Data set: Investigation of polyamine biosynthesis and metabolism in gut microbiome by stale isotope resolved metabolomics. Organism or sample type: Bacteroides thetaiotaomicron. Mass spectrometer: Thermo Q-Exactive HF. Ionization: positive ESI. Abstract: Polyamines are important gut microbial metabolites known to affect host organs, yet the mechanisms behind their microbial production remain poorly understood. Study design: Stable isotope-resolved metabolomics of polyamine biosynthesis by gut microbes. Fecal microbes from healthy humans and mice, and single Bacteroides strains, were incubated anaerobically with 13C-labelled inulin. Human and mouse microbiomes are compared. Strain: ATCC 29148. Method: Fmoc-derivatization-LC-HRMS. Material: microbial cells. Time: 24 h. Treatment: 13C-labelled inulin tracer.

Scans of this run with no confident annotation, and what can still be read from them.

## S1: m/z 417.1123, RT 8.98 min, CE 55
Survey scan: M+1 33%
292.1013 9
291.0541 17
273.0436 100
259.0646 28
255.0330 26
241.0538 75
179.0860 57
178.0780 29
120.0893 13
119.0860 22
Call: By mass alone: 119.0860 C9H11+. Tentative formulas, best first: C20H21N2O6S+ (score 0.25, explains 89%). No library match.

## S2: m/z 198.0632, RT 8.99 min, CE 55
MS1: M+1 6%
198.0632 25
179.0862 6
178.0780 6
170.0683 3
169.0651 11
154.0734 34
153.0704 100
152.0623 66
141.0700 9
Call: [M+H]+ of C13H8O2; best candidate, uncertain: 6H-benzo[c]chromen-6-one, O=c1oc2ccccc2c2ccccc12. What was isolated is the M+1 isotope of that ion.

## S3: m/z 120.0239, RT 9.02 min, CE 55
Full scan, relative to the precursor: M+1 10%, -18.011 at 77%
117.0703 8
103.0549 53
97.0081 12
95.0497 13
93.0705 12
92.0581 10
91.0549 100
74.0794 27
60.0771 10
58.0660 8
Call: No confident formula. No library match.

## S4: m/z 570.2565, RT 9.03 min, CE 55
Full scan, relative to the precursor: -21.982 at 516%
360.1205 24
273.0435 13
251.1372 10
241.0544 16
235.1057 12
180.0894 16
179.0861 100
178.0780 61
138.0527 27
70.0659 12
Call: Ion formula probably C31H37N3NaO6+. This ion alone may not settle the call.

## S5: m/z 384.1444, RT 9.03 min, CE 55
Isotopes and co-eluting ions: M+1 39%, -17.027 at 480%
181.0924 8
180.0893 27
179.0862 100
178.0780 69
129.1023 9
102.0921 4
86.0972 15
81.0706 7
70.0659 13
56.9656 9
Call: Peaks explained: 179.0862 C14H11+, 102.0921 C5H12NO+, 86.0972 C5H12N+, 81.0706 C6H9+, 70.0659 C4H8N+. Likely formula C21H21NO6 ([M+H]+, ion C21H22NO6+).
Possible structures for C21H21NO6 [M+H]+ (probability): 2-(9H-fluoren-9-ylmethoxycarbonylamino)hexanedioic acid, O=C(O)CCCC(NC(=O)OCC1c2ccccc2-c2ccccc21)C(=O)O, p=0.08; COC(=O)CCC(NC(=O)OCC1c2ccccc2-c2ccccc21)C(=O)O, p=0.05; Fmoc-N-Me-Glu-OH, CN(C(=O)OCC1c2ccccc2-c2ccccc21)C(CCC(=O)O)C(=O)O, p=0.04; something else, p=0.83

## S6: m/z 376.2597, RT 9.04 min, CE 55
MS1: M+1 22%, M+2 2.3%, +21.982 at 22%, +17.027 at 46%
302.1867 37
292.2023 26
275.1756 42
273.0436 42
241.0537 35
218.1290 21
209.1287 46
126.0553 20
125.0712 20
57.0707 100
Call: Main product ions: 209.1287 C11H17N2O2+, 57.0707 C4H9+. [M+H]+ of C21H33N3O3, probably CC(C)(C)C(=O)Nc1cc(NC(=O)C(C)(C)C)cc(NC(=O)C(C)(C)C)c1. Class: Benzene and substituted derivatives.
Possible structures for C21H33N3O3 [M+H]+ (probability): CC(C)(C)C(=O)Nc1cc(NC(=O)C(C)(C)C)cc(NC(=O)C(C)(C)C)c1, p=0.71; something else, p=0.29

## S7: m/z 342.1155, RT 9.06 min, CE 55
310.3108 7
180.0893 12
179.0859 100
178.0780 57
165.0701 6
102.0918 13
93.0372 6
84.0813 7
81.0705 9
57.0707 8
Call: Assigned ions: 179.0859 C14H11+, 102.0918 C5H12NO+, 93.0372 C3H9OS+, 84.0813 C5H10N+, 81.0705 C6H9+, 57.0707 C4H9+. Ion formula probably C19H20NO3S+. Class: Fluorenes. The spectrum may be mixed.

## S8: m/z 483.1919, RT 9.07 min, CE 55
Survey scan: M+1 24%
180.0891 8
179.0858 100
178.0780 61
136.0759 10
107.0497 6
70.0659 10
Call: Main product ions: 179.0858 C14H11+, 136.0759 C8H10NO+, 107.0497 C7H7O+, 70.0659 C4H8N+. Ion formula probably C29H27N2O5+.

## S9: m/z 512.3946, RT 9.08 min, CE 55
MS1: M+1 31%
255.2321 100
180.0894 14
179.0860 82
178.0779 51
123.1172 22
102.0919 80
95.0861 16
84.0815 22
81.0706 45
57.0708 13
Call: By mass alone: 123.1172 C9H15+, 102.0919 C5H12NO+, 95.0861 C7H11+, 84.0815 C5H10N+, 81.0706 C6H9+. No confident formula. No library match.

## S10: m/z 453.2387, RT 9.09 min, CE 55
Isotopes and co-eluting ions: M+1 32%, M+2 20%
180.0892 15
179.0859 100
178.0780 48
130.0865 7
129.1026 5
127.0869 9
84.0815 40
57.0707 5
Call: Tentatively CC(C)(C)C(=O)NCCCCC(NC(=O)OCC1c2ccccc2-c2ccccc21)C(=O)O or a related isomer (C26H32N2O5, [M+H]+). Class: Fluorenes.

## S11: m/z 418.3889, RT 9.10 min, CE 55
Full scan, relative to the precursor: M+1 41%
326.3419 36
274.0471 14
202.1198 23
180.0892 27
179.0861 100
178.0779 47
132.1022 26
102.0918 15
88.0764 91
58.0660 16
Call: By mass alone: 132.1022 C6H14NO2+, 102.0918 C5H12NO+, 88.0764 C4H10NO+. Tentative formulas, best first: C24H52NO4+ (score 0.64, explains 49%). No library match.

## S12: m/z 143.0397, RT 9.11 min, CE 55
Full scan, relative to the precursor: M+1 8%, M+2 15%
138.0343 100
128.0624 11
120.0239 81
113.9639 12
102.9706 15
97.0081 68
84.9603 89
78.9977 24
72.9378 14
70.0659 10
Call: By mass alone: 70.0659 C4H8N+. No confident formula. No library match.

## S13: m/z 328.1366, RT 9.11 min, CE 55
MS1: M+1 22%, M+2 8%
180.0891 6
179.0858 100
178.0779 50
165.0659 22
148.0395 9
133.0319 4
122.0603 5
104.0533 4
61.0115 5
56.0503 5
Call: Tentative formulas, best first: C19H22NO2S+ (score 0.86, explains 68%). If right, neutral C19H21NO2S, [M+H]+. Under C19H22NO2S+: fragments: 179.0858 C14H11+, 148.0395 C8H6NO2+, 56.0503 C3H6N+. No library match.

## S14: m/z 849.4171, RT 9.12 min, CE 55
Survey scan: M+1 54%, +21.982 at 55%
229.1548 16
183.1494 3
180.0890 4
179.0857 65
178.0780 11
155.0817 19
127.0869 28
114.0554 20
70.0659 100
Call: By mass alone: 155.0817 C7H11N2O2+, 127.0869 C6H11N2O+, 114.0554 C5H8NO2+, 70.0659 C4H8N+. No confident formula. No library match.

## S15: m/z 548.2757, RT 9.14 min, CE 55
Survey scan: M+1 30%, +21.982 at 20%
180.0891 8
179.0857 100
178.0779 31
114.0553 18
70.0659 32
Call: Ion formula probably C31H38N3O6+.

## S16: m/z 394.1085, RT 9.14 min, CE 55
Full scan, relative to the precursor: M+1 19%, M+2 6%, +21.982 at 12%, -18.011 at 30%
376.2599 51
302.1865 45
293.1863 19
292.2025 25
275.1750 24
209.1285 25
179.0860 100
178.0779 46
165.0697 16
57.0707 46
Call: The ion is C20H21NNaO4S+. This ion alone may not settle the call.

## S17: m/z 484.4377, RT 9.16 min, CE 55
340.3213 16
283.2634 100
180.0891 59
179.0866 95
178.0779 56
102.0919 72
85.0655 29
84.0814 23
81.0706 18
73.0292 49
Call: By mass alone: 102.0919 C5H12NO+, 85.0655 C5H9O+, 84.0814 C5H10N+, 81.0706 C6H9+, 73.0292 C3H5O2+. No confident formula. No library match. The spectrum may be mixed.

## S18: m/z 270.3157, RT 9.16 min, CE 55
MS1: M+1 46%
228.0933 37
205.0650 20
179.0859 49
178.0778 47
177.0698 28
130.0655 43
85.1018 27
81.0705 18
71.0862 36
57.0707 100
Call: Assigned ions: 71.0862 C5H11+, 57.0707 C4H9+. The ion is C18H40N+. Some main peaks are unassigned, so the spectrum may be mixed.

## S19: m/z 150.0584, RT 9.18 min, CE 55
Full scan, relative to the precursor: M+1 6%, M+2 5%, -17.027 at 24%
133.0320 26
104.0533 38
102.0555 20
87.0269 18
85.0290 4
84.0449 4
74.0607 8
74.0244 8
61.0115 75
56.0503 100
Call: Losses from the precursor: NH3 to 133.0320, CH2O2 to 104.0533, CH4S to 102.0555. Assigned ions: 61.0115 C2H5S+, 56.0503 C3H6N+. [M+H]+ of C5H11NO2S, probably Methionine, CSCCC(N)C(=O)O. Class: Carboxylic acids and derivatives.
Possible structures for C5H11NO2S [M+H]+ (probability): Methionine, CSCCC(N)C(=O)O, p=0.74; something else, p=0.26

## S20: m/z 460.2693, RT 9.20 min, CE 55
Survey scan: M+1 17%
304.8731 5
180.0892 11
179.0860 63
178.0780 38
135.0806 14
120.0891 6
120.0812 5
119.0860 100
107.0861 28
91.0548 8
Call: By mass alone: 135.0806 C9H11O+, 119.0860 C9H11+, 107.0861 C8H11+, 91.0548 C7H7+. No confident formula. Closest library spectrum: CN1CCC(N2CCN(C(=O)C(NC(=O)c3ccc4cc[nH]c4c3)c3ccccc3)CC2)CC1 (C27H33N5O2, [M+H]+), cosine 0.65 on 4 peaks; too weak to name it.

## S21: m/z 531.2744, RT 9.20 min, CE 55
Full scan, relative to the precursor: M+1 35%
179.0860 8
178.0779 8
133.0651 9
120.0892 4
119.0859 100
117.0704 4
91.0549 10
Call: Tentative formulas, best first: C33H39O6+ (score 0.88, explains 80%). Under C33H39O6+: peaks explained: 119.0859 C9H11+, 91.0549 C7H7+. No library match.

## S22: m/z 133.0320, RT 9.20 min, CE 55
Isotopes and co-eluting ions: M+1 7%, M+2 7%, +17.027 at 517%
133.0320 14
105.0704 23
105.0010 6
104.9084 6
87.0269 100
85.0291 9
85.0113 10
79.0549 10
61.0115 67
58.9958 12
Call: Losses from the precursor: CH2O2 to 87.0269. Assigned ions: 87.0269 C4H7S+, 85.0113 C4H5S+, 61.0115 C2H5S+, 58.9958 C2H3S+. Likely formula C5H8O2S ([M+H]+, ion C5H9O2S+).
Possible structures for C5H8O2S [M+H]+ (probability): 3-methylsulfanyloxolan-2-one, CSC1CCOC1=O, p=0.42; something else, p=0.58

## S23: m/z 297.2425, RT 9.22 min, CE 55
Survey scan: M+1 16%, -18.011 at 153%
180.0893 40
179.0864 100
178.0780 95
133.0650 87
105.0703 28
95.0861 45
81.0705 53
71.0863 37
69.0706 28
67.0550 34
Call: Fragments: 133.0650 C9H9O+, 95.0861 C7H11+, 81.0705 C6H9+. Likely formula C18H32O3 ([M+H]+, ion C18H33O3+).

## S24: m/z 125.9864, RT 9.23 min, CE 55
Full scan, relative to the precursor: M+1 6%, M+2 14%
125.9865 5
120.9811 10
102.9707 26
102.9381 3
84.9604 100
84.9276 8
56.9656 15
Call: Reads as calcium adduct ion (CaC3H4NO2+).

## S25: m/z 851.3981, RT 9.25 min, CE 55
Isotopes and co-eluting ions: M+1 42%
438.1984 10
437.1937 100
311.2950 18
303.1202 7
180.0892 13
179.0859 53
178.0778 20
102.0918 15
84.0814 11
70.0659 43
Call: By mass alone: 102.0918 C5H12NO+, 84.0814 C5H10N+, 70.0659 C4H8N+. No confident formula. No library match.

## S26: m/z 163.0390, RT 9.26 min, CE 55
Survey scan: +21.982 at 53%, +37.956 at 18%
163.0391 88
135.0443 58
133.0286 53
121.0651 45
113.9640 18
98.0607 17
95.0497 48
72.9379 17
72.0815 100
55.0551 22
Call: Losses from the precursor: CO to 135.0443, CH2O to 133.0286. Peaks explained: 135.0443 C8H7O2+, 133.0286 C8H5O2+. Likely formula C9H6O3 ([M+H]+, ion C9H7O3+).

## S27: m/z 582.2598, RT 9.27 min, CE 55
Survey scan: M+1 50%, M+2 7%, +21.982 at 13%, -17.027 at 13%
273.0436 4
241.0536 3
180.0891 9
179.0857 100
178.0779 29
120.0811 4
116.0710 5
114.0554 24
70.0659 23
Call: Peaks explained: 179.0857 C14H11+, 116.0710 C5H10NO2+, 114.0554 C5H8NO2+, 70.0659 C4H8N+. Ion formula probably C34H36N3O6+.

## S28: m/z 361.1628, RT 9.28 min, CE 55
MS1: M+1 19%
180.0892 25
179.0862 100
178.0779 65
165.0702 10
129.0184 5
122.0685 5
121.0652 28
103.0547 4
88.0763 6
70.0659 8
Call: The ion is C23H22NO3+. Class: Fluorenes. What was isolated is the M+1 isotope of that ion.

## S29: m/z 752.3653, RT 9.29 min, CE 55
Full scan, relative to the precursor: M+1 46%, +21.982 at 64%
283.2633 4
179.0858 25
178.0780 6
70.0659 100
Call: Ion formula probably C42H50N5O8+. This ion alone may not settle the call.

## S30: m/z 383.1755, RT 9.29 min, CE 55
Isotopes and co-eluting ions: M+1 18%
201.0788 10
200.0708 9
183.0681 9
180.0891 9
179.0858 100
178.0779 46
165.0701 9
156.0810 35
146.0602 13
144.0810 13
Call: Assigned ions: 179.0858 C14H11+, 156.0810 C11H10N+, 146.0602 C9H8NO+. Likely formula C25H22N2O2 ([M+H]+, ion C25H23N2O2+). Class: Fluorenes.

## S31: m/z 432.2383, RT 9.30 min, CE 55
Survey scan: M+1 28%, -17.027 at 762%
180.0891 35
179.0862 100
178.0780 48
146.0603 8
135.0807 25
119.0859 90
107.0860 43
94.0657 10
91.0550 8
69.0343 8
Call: Fragments: 179.0862 C14H11+, 135.0807 C9H11O+, 119.0859 C9H11+, 107.0860 C8H11+, 91.0550 C7H7+, 69.0343 C4H5O+. Ion formula probably C24H34NO6+.

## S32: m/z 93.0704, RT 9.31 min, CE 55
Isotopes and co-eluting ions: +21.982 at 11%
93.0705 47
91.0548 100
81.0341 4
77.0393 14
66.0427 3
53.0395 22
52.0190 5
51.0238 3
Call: Assigned ions: 77.0393 C6H5+, 53.0395 C4H5+. The ion is C7H9+.

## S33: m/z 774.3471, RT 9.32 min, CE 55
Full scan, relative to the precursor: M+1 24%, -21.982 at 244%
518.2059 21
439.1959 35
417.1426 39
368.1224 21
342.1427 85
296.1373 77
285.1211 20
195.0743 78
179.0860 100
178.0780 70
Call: Fragments: 439.1959 C21H28N4NaO5+, 342.1427 C13H20N5O6+, 285.1211 C11H17N4O5+, 195.0743 C7H12N2NaO3+, 179.0860 C14H11+. Likely formula C42H49N5O8 ([M+Na]+, ion C42H49N5NaO8+).

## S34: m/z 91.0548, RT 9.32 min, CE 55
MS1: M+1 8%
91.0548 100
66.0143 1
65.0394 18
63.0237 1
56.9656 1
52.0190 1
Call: Ion formula probably C7H7+.
